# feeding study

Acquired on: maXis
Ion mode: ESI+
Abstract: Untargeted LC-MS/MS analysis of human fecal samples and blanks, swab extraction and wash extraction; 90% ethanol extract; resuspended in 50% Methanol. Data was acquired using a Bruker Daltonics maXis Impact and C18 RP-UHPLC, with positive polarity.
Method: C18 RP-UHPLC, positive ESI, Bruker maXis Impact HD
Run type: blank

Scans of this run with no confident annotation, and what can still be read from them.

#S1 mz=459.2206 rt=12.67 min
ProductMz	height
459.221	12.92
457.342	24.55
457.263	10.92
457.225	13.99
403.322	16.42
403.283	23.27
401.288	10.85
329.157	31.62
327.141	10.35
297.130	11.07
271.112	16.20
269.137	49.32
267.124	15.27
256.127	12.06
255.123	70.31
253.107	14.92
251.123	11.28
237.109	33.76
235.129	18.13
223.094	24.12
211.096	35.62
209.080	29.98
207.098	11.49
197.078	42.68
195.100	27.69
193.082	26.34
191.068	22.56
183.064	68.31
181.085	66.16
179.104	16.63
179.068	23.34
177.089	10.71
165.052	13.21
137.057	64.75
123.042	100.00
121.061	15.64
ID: Best ion formula, uncertain: C20H36NaO10+. This ion alone may not settle the call. Estimated probability 0.78.
Fragment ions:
  459.221 = precursor
  327.141 = C14H24NaO7+ (C6H12O3 lost)
  297.130 = C13H22NaO6+ (C7H14O4 lost)
  253.107 = C11H18NaO5+
  207.098 = C10H16NaO3+
  165.052 = C7H10NaO3+

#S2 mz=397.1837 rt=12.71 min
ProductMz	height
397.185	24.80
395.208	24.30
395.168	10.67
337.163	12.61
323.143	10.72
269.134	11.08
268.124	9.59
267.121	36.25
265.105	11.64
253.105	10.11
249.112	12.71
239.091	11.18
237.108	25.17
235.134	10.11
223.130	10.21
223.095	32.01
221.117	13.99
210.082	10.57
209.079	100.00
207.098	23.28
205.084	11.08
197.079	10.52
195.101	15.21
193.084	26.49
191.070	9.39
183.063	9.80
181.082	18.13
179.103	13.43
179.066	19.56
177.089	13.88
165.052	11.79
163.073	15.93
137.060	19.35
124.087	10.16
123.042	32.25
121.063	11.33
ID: C18H30NaO8+; most likely C18H30O8 as [M+Na]+. No structure assigned. This scan alone may not settle the call. Estimated probability 0.80.
Fragment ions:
  397.185 = precursor
  337.163 = C16H26NaO6+ (C2H4O2 lost)
  323.143 = C15H24NaO6+ (C3H6O2 lost)
  269.134 = C12H22NaO5+ (C6H8O3 lost)
  265.105 = C12H18NaO5+ (C6H12O3 lost)
  249.112 = C12H18NaO4+ (C6H12O4 lost)
  223.130 = C11H20NaO3+ (C7H10O5 lost)
  207.098 = C10H16NaO3+ (C8H14O5 lost)
  165.052 = C7H10NaO3+
  163.073 = C8H12NaO2+

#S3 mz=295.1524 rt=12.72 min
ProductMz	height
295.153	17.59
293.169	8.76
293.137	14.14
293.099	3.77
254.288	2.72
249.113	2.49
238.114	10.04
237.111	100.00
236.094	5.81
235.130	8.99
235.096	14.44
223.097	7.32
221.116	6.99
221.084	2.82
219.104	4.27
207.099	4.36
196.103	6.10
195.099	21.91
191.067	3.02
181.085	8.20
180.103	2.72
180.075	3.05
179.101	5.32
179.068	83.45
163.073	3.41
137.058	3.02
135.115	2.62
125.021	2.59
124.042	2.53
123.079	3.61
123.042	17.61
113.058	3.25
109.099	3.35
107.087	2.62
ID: Best ion formula, uncertain: C14H24NaO5+. Estimated probability 0.80.
Fragment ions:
  235.096 = C11H16NaO4+ (C3H8O lost)
  207.099 = C10H16NaO3+ (C4H8O2 lost)
Chance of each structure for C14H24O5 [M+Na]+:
  1,2-bis[(4S)-2,2-dimethyl-1,3-dioxolan-4-yl]but-3-en-2-ol, C=CC(O)(CC1COC(C)(C)O1)C1COC(C)(C)O1 0.16
  not listed 0.84

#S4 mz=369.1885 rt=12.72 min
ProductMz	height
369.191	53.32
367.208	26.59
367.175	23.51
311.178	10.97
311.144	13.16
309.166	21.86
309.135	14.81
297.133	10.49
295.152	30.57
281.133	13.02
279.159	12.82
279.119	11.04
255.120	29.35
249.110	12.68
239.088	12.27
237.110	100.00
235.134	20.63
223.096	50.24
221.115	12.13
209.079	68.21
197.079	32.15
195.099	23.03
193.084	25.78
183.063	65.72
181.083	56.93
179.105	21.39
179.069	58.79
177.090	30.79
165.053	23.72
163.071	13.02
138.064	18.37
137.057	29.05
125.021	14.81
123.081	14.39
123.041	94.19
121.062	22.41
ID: C17H30NaO7+; most likely C17H30O7 as [M+Na]+. No structure assigned. This scan alone may not settle the call. Estimated probability 0.78.
Fragment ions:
  369.191 = precursor
  311.144 = C14H24NaO6+ (C3H6O lost)
  309.166 = C15H26NaO5+ (C2H4O2 lost)
  281.133 = C13H22NaO5+ (C4H8O2 lost)
  279.119 = C13H20NaO5+ (C4H10O2 lost)
  239.088 = C10H16NaO5+ (C7H14O2 lost)
  223.096 = C10H16NaO4+ (C7H14O3 lost)
  221.115 = C11H18NaO3+ (C6H12O4 lost)
  165.053 = C7H10NaO3+
  163.071 = C8H12NaO2+
  125.021 = C4H6NaO3+

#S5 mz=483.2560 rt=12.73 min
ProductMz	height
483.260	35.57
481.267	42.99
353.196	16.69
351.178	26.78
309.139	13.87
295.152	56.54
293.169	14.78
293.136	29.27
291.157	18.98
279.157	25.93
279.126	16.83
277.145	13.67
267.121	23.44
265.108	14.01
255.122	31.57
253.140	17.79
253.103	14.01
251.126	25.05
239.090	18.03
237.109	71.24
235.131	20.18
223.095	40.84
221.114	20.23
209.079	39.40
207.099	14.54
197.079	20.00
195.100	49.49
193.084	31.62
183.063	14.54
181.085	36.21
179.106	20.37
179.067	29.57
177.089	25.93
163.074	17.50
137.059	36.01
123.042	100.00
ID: Formula candidates: C23H40NaO9+ (95% of fragment height).

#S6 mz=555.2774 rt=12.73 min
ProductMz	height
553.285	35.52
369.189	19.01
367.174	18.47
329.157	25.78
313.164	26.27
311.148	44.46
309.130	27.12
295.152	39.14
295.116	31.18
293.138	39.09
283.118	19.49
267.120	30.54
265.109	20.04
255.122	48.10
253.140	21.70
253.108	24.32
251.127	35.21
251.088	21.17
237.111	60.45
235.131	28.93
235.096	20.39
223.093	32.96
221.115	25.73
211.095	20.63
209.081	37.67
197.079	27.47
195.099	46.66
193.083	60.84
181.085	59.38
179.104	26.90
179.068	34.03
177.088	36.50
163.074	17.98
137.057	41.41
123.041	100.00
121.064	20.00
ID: Formula candidates: C26H44NaO11+ (95% of fragment height).

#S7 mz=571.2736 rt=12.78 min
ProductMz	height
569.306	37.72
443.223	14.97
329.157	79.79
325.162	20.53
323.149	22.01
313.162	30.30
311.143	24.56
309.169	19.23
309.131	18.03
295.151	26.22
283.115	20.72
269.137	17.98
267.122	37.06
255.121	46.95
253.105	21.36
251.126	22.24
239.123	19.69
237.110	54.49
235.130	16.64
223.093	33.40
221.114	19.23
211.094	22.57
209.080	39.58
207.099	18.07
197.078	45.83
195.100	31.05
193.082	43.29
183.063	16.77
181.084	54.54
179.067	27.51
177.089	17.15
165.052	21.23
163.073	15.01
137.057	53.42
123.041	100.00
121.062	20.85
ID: Formula candidates: C26H44NaO12+ (95% of fragment height).

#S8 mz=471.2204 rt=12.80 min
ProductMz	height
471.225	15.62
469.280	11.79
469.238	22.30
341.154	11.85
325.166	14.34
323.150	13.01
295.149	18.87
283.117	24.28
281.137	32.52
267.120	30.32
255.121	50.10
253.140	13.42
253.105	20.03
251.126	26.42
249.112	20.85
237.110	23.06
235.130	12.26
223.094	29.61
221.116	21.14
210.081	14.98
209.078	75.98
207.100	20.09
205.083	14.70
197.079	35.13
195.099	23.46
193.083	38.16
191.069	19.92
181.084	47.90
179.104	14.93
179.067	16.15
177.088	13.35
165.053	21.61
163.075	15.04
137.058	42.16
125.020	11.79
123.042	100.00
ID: Formula candidates: C21H36NaO10+ (96% of fragment height).

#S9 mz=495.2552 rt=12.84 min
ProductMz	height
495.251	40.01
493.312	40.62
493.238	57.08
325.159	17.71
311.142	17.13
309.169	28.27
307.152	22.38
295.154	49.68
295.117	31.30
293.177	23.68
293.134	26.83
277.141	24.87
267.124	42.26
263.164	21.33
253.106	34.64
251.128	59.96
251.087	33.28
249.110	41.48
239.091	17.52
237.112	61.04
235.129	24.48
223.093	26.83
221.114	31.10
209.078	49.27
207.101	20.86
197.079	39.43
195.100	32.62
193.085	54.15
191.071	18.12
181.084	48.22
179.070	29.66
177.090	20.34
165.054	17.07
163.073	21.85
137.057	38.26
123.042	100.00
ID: Formula candidates: C24H40NaO9+ (95% of fragment height).

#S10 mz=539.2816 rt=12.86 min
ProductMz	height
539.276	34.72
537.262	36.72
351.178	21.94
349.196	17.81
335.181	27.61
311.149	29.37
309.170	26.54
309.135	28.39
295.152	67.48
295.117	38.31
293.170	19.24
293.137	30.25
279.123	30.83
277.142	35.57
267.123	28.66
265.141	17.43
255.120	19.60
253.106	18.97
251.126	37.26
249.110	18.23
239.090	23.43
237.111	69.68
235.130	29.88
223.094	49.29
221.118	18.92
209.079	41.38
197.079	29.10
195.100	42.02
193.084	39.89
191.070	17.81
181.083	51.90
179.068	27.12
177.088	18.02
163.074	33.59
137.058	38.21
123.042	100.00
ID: Formula candidates: C26H44NaO10+ (100% of fragment height).

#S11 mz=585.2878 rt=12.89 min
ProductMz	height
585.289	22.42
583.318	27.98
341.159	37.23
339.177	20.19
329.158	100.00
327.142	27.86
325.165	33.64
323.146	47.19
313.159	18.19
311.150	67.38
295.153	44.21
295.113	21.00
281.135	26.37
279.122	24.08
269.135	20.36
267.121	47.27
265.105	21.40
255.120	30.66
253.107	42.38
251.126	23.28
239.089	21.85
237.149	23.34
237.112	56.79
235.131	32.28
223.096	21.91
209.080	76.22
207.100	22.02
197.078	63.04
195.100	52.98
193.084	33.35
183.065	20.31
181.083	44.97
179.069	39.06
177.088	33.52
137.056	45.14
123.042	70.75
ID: Formula candidates: C27H46NaO12+ (100% of fragment height).

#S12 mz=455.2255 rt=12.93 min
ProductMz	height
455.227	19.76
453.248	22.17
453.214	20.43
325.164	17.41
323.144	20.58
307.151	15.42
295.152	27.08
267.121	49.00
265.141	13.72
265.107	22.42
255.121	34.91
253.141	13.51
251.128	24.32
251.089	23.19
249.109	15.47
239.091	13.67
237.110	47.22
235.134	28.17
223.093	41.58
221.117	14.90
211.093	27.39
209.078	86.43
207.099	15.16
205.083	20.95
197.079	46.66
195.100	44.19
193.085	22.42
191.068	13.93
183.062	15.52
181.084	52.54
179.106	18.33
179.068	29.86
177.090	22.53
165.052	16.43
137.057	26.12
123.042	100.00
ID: C21H36NaO9+; most likely C21H36O9 as [M+Na]+. No structure assigned. Estimated probability 0.83.
Fragment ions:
  455.227 = precursor
  323.144 = C15H24NaO6+ (C6H12O3 lost)
  307.151 = C15H24NaO5+ (C6H12O4 lost)
  265.107 = C12H18NaO5+ (C9H18O4 lost)
  253.141 = C12H22NaO4+
  251.089 = C11H16NaO5+
  249.109 = C12H18NaO4+
  223.093 = C10H16NaO4+
  211.093 = C9H16NaO4+
  207.099 = C10H16NaO3+
  205.083 = C10H14NaO3+
  165.052 = C7H10NaO3+

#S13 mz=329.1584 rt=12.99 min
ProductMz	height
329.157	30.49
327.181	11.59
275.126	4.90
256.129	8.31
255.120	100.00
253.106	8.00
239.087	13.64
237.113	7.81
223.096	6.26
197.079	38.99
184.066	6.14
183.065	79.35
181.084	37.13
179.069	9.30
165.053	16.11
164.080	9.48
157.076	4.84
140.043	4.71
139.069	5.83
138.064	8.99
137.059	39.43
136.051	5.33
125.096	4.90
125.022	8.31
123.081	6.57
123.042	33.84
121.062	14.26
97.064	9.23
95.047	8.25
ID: C14H26NaO7+; most likely C14H26O7 as [M+Na]+. No structure assigned. Estimated probability 0.81.
Fragment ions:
  329.157 = precursor
  239.087 = C10H16NaO5+ (C4H10O2 lost)
  125.096 = C8H13O+
  95.047 = C4H8NaO+

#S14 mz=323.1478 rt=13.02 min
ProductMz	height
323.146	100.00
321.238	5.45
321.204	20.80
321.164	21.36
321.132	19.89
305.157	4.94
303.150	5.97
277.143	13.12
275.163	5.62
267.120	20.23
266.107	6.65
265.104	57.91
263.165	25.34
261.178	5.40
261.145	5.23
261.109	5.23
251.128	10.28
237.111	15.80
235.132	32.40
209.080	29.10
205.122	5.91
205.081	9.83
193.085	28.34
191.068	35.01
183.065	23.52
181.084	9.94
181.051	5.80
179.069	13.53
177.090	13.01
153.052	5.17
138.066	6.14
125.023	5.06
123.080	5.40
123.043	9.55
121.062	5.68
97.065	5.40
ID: Best ion formula, uncertain: C15H24NaO6+. This spectrum alone may not be enough to confirm it. Estimated probability 0.66.
Fragment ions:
  323.146 = precursor
  277.143 = C14H22NaO4+ (CH2O2 lost)
  261.145 = C14H22NaO3+ (CH2O3 lost)
  261.109 = C13H18NaO4+ (C2H6O2 lost)
  205.081 = C10H14NaO3+ (C5H10O3 lost)
  191.068 = C9H12NaO3+ (C6H12O3 lost)
  181.051 = C9H9O4+ (C6H15NaO2 lost)
  153.052 = C6H10NaO3+ (C9H14O3 lost)
  125.023 = C6H5O3+ (C9H19NaO3 lost)
  97.065 = C6H9O+

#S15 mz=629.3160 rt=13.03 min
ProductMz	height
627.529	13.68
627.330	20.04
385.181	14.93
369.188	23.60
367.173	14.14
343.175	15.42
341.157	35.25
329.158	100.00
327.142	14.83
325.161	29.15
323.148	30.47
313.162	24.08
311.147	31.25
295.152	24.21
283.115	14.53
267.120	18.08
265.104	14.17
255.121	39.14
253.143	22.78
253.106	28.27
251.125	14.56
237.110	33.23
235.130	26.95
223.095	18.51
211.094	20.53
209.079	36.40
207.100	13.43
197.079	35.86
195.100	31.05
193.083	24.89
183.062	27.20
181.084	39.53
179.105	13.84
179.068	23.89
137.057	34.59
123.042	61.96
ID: Formula candidates: C29H50NaO13+ (100% of fragment height).

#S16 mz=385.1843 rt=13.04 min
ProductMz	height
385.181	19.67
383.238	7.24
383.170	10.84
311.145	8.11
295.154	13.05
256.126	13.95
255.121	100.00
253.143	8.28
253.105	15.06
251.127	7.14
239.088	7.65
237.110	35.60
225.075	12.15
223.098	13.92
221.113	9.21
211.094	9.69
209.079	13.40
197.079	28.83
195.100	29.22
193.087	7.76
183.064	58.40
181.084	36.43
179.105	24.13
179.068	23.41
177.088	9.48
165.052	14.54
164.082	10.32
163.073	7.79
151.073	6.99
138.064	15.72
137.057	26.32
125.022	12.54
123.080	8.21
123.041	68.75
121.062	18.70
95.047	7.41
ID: Best ion formula, uncertain: C17H30NaO8+. Estimated probability 0.60.
Fragment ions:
  385.181 = precursor
  311.145 = C14H24NaO6+ (C3H6O2 lost)
  253.105 = C11H18NaO5+ (C6H12O3 lost)
  239.088 = C10H16NaO5+ (C7H14O3 lost)
  225.075 = C9H14NaO5+ (C8H16O3 lost)
  221.113 = C11H18NaO3+ (C6H12O5 lost)
  165.052 = C7H10NaO3+
  163.073 = C8H12NaO2+
  151.073 = C7H12NaO2+
  95.047 = C4H8NaO+
